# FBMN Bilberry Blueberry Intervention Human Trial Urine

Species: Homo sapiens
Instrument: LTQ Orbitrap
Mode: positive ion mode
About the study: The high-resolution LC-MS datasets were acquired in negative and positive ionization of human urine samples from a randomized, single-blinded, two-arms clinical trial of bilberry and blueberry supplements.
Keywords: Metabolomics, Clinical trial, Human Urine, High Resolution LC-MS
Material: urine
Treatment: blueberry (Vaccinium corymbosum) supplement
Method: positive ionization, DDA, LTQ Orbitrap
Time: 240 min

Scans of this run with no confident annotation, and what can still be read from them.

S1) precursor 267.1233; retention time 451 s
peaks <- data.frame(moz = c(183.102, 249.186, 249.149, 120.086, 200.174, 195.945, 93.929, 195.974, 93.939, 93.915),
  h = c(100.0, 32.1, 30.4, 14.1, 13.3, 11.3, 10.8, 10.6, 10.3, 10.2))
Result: Ion formula probably C14H19O5+. A better scan would help confirm this. Much of the strong signal is not assigned to this ion.

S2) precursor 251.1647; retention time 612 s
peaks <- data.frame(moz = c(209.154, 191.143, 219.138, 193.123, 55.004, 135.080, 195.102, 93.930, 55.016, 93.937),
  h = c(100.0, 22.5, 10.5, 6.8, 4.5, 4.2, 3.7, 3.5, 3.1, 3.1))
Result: Ion formula probably C15H23O3+.
Peak formulas, by exact mass: m/z 135.080 C9H11O+ | m/z 191.143 C13H19O+ | m/z 193.123 C12H17O2+ | m/z 209.154 C13H21O2+ | m/z 219.138 C14H19O2+

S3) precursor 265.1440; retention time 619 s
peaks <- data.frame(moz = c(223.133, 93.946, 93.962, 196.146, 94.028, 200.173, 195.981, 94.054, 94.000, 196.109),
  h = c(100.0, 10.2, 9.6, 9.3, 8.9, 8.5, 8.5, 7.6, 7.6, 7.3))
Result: Ion formula probably C15H21O4+. A better scan would help confirm this.
Peak formulas, by exact mass: m/z 223.133 C13H19O3+
